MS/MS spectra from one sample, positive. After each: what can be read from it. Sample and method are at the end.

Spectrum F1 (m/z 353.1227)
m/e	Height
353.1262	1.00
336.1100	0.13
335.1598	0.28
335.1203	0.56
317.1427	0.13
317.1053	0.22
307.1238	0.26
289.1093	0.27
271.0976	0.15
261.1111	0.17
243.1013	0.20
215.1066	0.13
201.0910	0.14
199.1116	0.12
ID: Unknown. Retention 3.2 min.

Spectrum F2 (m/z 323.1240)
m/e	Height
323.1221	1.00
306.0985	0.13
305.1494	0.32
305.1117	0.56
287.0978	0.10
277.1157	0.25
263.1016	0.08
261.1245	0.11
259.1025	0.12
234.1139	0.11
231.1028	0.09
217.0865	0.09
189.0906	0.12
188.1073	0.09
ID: Ion formula C15H19N2O6+; adduct and structure open. Retention 3.0 min.

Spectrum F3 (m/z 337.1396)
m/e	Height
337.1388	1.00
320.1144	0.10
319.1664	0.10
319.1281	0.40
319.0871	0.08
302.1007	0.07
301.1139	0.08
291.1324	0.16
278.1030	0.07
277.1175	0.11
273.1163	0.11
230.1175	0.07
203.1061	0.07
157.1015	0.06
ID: Ion formula probably C16H21N2O6+. Retention 3.0 min.
Annotated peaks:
m/z 157.1015 C12H13+
m/z 203.1061 C13H15O2+
m/z 230.1175 C14H16NO2+
m/z 277.1175 C14H17N2O4+ loss of C2H4O2
m/z 278.1030 C14H16NO5+ loss of C2H5NO
m/z 319.1281 C16H19N2O5+ loss of H2O
m/z 337.1388 precursor

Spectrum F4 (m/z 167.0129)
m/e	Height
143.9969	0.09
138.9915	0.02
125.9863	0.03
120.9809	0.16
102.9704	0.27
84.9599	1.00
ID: Likely inorganic or metal-containing ion. Retention 3.0 min.

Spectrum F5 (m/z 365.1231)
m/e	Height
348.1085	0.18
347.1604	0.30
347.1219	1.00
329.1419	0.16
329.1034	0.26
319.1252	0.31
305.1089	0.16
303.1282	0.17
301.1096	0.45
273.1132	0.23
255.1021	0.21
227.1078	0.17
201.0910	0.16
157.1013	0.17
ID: Fragments with one fitting formula: 157.1013 C12H13+. Retention 2.9 min.

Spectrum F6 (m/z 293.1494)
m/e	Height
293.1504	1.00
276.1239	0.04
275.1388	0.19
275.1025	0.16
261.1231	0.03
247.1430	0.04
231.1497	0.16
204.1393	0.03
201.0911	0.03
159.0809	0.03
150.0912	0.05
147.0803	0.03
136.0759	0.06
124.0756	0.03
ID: Ion formula C15H21N2O4+; adduct and structure open. This scan alone may not settle the call. Retention 3.3 min.
Candidates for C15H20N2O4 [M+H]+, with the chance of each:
Epiderstatin, CC1CC(C)C(O)=NC1=CC(=O)CC1CC(=O)N=C(O)C1 (0.06)
Bripiodionen, CC(C)C1OC(=C2C(=O)C(CC(N)=O)N=C2O)C=CC1C (0.05)
other (0.89)
Annotated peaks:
m/z 124.0756 C7H10NO+
m/z 136.0759 C8H10NO+
m/z 147.0803 C10H11O+
m/z 150.0912 C9H12NO+
m/z 159.0809 C11H11O+
m/z 201.0911 C13H13O2+ loss of C2H8N2O2
m/z 204.1393 C13H18NO+ loss of C2H3NO3
m/z 231.1497 C14H19N2O+ loss of CH2O3
m/z 261.1231 C14H17N2O3+ loss of CH4O
m/z 275.1388 C15H19N2O3+ loss of H2O
m/z 276.1239 C15H18NO4+ loss of NH3
m/z 293.1504 precursor

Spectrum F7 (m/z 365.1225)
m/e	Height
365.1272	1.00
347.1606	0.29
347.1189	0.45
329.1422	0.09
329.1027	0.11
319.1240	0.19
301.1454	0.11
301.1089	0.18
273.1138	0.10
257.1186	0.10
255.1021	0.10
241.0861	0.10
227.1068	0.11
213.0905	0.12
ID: Neutral losses: 2 H2O to 329.1027. Retention 3.3 min.

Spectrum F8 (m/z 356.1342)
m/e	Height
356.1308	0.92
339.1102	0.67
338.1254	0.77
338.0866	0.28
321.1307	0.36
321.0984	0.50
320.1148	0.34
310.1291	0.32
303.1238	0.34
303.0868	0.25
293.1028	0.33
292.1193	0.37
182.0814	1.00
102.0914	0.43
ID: Neutral losses: H2O + NH3 to 321.0984, CH2O2 to 310.1291, CH2O2 + H2O to 292.1193. Fragments with one fitting formula: 102.0914 C5H12NO+. Retention 3.0 min.

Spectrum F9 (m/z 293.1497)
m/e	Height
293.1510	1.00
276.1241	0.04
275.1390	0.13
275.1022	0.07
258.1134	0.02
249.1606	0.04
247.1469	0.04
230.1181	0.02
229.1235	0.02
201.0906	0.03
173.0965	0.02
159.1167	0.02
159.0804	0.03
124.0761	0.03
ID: Ion formula C15H21N2O4+; adduct and structure open. This scan alone may not settle the call. Retention 3.0 min.
Annotated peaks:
m/z 124.0761 C7H10NO+
m/z 159.0804 C11H11O+
m/z 159.1167 C12H15+
m/z 173.0965 C12H13O+
m/z 201.0906 C13H13O2+ loss of C2H8N2O2
m/z 230.1181 C14H16NO2+ loss of CH5NO2
m/z 249.1606 C14H21N2O2+ loss of CO2
m/z 258.1134 C15H16NO3+ loss of H2O + NH3
m/z 275.1390 C15H19N2O3+ loss of H2O
m/z 276.1241 C15H18NO4+ loss of NH3
m/z 293.1510 precursor

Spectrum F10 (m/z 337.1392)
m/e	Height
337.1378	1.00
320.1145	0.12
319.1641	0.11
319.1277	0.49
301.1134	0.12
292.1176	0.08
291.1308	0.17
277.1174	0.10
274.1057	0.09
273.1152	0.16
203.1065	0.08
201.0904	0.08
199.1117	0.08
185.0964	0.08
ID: Ion formula probably C16H21N2O6+. Retention 3.2 min.
Annotated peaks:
m/z 185.0964 C13H13O+
m/z 199.1117 C14H15O+
m/z 201.0904 C13H13O2+
m/z 203.1065 C13H15O2+
m/z 292.1176 C15H18NO5+ loss of CH3NO
m/z 337.1378 precursor

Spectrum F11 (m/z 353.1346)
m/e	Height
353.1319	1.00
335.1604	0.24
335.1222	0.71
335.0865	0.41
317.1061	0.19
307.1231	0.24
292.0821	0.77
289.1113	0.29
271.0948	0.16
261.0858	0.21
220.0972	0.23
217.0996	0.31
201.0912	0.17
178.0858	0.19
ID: Unknown. Retention 3.0 min.

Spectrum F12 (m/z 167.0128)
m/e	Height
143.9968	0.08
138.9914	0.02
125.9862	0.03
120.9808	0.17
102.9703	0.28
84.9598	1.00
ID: Likely inorganic or metal-containing ion. Retention 3.1 min.

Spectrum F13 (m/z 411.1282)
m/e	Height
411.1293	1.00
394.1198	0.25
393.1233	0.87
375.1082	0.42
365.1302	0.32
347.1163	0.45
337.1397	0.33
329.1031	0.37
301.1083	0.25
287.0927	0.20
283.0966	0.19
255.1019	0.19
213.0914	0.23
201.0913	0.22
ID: Ion C19H23O10+, likely [M+H]+ of C19H22O10; structure open. Retention 2.9 min.
Annotated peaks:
m/z 201.0913 C13H13O2+
m/z 213.0914 C14H13O2+
m/z 255.1019 C16H15O3+
m/z 283.0966 C17H15O4+
m/z 329.1031 C18H17O6+ loss of CH6O4
m/z 375.1082 C19H19O8+ loss of 2 H2O
m/z 411.1293 precursor

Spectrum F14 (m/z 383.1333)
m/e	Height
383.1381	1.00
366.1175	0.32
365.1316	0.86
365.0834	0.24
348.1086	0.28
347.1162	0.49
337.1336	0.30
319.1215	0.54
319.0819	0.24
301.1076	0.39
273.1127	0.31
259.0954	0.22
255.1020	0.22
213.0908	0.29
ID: Unassigned. Retention 3.1 min.

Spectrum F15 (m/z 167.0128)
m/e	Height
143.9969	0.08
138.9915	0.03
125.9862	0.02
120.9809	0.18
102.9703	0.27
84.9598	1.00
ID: Likely inorganic or metal-containing ion. Retention 3.3 min.

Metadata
Source given for the study: environmental samples
Instrument: Q Exactive
Preparation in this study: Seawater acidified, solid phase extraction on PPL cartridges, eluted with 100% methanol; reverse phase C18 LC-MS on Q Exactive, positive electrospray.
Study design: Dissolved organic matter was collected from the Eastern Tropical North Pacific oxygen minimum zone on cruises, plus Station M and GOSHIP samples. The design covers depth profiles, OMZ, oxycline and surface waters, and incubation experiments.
Extract: solid phase extraction (PPL), methanol
Material: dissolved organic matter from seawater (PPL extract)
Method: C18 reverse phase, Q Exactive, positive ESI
Project: Lab ETNP 2017 and 2018
